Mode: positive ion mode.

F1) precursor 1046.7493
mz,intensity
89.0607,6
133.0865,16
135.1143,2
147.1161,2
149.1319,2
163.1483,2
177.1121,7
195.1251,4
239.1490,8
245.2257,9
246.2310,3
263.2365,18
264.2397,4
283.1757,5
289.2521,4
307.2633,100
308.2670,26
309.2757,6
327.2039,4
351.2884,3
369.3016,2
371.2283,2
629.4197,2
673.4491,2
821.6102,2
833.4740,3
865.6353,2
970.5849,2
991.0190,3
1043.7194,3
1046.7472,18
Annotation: Small ions: 89.0607 C4H9O2+. tR 617 s.

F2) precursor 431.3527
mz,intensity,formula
95.0864,3,
107.0856,2,
135.0804,4,C9H11O+
137.0606,6,C8H9O2+
137.0969,5,C9H13O+
139.0740,3,
149.0966,7,C10H13O+
151.0753,14,C9H11O2+
161.0600,3,
163.0747,5,
163.1121,10,C11H15O+
164.0830,14,C10H12O2+•
165.0560,10,C9H9O3+
165.0911,100,C10H13O2+
166.0942,11,
167.0707,44,C9H11O3+
168.0738,3,
175.0744,3,
175.1103,5,
177.0905,14,C11H13O2+
177.1259,3,
179.0693,4,
179.1049,6,
189.0904,4,
191.1071,11,C12H15O2+
193.0858,6,C11H13O3+
203.1074,6,C13H15O2+
205.1228,14,C13H17O2+
207.1019,6,C12H15O3+
217.1215,2,
219.1384,6,C14H19O2+
221.1195,3,
233.1495,3,
235.1332,3,
429.3726,10,
431.3540,8,precursor
Annotation: Tentative composition C28H47O3+. This scan alone may not settle the call. tR 622 s.

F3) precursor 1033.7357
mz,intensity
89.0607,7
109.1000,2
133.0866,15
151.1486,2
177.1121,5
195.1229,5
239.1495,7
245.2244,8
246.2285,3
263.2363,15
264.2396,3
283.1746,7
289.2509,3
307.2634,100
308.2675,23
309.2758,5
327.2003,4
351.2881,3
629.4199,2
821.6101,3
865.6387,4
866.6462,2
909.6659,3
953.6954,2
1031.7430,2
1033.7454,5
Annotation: Small ions: 89.0607 C4H9O2+. tR 629 s.

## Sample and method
Source given for the study: food metagenome
Acquired on: maXis
This injection: extract: ethanol-water; material: beverage; method: C18 reverse phase, positive ESI, maXis Impact HD
Project: GFOP - Food - Plate1-26;28
